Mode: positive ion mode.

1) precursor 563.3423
85.034:19 95.090:11 107.090:9 123.123:12 126.027:30 135.123:10 144.105:11 148.011:16 149.136:12 161.138:10 277.217:9 301.158:9 315.262:9 429.230:22 438.321:17 440.339:37[C25H46NO5+] 441.340:13 485.255:9 491.322:248[C24H47N2O6S+] 492.324:90 493.325:16 505.335:17[C25H49N2O6S+] 519.260:22 528.330:11 543.334:12 560.333:12 561.340:86 563.343:999[precursor]
Best ion formula, uncertain: C27H51N2O8S+. This scan alone may not settle the call. (p = 0.52). It comes off at 5.3 min.

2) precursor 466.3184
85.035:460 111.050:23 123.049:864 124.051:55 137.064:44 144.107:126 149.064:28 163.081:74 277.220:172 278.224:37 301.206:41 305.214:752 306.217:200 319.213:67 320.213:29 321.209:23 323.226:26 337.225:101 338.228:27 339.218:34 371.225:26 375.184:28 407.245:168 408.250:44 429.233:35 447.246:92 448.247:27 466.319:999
Ion C26H44NO6+, likely [M+H]+ of C26H43NO6; structure open. It comes off at 5.3 min.

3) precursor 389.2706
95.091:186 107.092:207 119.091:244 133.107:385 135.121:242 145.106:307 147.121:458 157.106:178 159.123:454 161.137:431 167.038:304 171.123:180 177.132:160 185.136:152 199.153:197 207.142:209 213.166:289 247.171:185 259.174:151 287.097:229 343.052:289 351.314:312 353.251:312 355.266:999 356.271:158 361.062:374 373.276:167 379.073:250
Composition C24H37O4+; not identified further. This scan alone may not settle the call. Much of the strong signal is not assigned to this ion. It comes off at 5.4 min.

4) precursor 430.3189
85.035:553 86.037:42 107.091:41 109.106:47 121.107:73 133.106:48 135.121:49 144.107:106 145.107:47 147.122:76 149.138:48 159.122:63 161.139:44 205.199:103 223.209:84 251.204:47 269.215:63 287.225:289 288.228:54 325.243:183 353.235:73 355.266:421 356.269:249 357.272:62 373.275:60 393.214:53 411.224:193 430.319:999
Best ion formula, uncertain: C23H44NO6+. It comes off at 5.4 min.

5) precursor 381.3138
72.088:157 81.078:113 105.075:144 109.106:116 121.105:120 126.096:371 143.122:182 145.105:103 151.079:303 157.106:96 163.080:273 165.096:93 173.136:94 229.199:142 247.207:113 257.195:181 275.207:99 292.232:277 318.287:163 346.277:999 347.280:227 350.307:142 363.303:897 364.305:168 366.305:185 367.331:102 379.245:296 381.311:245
Best ion formula, uncertain: C22H41N2O3+. This scan alone may not settle the call. It comes off at 5.5 min.

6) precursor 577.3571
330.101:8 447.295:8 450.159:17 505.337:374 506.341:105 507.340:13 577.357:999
Ion C27H54NaO11+, likely [M+Na]+ of C27H54O11; structure open. Likely class: Organooxygen compounds. Another ion of the same compound would help confirm this. (p = 0.87). It comes off at 5.5 min.

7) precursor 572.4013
103.081:122 117.097:35 131.075:556 132.080:51 165.024:52 175.137:26 189.116:63 247.158:21 285.078:30 328.086:37 329.092:77 330.098:62 447.294:22 449.149:148 450.155:138 451.159:32 471.283:20 505.337:999[C26H49O9+] 506.339:29
Composition C27H58NO11+; not identified further. Likely class: Organooxygen compounds. This scan alone may not settle the call. (p = 0.94). It comes off at 5.5 min.

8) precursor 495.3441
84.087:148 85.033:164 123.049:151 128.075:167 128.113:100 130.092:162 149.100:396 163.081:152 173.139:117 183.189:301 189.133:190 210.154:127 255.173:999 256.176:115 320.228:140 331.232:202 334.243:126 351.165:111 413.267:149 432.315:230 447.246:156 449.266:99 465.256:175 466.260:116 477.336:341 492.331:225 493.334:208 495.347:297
Best ion formula, uncertain: C27H47N2O6+. This scan alone may not settle the call. Much of the strong signal is not assigned to this ion. It comes off at 5.5 min.

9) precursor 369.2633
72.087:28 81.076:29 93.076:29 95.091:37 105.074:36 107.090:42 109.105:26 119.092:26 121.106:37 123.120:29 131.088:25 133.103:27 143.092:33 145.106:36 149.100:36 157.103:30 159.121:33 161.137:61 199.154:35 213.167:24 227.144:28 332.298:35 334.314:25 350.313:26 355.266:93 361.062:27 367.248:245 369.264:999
Best ion formula, uncertain: C21H37O5+. This scan alone may not settle the call. It comes off at 5.5 min.

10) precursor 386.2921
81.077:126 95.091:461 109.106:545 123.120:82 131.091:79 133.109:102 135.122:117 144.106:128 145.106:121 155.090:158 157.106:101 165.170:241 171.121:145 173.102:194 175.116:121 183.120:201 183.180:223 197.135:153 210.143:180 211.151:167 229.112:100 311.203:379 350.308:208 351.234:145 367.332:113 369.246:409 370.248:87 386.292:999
Composition C21H40NO5+; not identified further. This scan alone may not settle the call. Much of the strong signal is not assigned to this ion. It comes off at 5.5 min.

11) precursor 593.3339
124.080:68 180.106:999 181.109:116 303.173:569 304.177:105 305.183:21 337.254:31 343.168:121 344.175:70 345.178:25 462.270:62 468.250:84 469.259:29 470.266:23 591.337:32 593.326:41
Composition C33H45N4O6+; not identified further. It comes off at 5.6 min.

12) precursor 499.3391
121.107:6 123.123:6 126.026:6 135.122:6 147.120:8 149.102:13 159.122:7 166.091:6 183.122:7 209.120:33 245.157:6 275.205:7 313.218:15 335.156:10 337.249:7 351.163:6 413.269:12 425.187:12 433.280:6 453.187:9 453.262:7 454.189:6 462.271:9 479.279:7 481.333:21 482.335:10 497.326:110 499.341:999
Best ion formula, uncertain: C29H48NaO5+. This scan alone may not settle the call. It comes off at 5.6 min.

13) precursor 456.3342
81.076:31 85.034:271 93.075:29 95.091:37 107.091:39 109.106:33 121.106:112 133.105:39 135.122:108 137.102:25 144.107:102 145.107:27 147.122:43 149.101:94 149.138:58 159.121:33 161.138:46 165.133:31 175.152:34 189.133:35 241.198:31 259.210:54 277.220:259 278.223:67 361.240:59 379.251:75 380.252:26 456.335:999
Best ion formula, uncertain: C25H46NO6+. It comes off at 5.6 min.

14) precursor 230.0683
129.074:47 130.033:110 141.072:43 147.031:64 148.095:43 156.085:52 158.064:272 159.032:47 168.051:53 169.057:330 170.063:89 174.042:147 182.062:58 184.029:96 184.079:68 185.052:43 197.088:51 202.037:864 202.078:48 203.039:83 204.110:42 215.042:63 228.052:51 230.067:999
Mass differences fit C2H4 to 202.037. Tentative formulas, best first: C10H16NOS2+ 0.57. Top candidate: [M+H]+ of C10H15NOS2. Under C10H16NOS2+: fragment formulas: 202.037 C8H12NOS2+, 184.079 C9H14NOS+, 174.042 C7H12NS2+, 170.063 C8H12NOS+, 158.064 C7H12NOS+, 156.085 C8H14NS+, 147.031 C6H11S2+, 130.033 C5H8NOS+, 129.074 C7H13S+. It comes off at 5.7 min.

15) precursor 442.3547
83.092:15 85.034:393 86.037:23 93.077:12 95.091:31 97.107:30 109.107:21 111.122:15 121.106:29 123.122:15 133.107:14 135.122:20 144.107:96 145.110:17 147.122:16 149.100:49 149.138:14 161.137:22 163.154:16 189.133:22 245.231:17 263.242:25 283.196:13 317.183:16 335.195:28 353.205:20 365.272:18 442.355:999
Best ion formula, uncertain: C25H48NO5+. It comes off at 5.7 min.

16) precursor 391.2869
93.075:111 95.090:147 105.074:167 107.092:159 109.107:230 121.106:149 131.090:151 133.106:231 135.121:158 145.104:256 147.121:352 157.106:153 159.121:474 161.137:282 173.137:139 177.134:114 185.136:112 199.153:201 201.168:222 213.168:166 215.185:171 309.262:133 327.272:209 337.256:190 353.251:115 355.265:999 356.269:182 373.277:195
Composition C24H39O4+; not identified further. This scan alone may not settle the call. Much of the strong signal is not assigned to this ion. It comes off at 5.7 min.

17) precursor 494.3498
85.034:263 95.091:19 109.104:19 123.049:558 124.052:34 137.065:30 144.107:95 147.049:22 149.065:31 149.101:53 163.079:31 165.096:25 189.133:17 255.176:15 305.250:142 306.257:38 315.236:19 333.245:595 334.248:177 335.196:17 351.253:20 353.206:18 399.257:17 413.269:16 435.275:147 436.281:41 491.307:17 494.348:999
Best ion formula, uncertain: C28H48NO6+. It comes off at 5.7 min.

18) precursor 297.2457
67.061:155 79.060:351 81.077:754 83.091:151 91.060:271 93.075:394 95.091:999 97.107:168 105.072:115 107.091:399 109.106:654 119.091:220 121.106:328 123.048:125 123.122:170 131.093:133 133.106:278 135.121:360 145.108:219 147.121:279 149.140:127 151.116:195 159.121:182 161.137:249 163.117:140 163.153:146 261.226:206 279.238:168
Best ion formula, uncertain: C18H33O3+. Much of the strong signal is not assigned to this ion. It comes off at 5.8 min.

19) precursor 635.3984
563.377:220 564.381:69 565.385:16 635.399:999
Ion C30H60NaO12+, likely [M+Na]+ of C30H60O12; structure open. Another ion of the same compound would help confirm this. (p = 0.77). It comes off at 5.8 min.

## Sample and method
Sample origin: Mus musculus
Instrument: impact
Method: LC-MS C18 positive ESI, maXis Impact
Treatment: uninfected control
Material: feces
Extract: 50% methanol
Infection phase: post
Latitude and longitude as deposited: 32.84 N, 117.26 W
Health: healthy
Time: day 17 post-infection
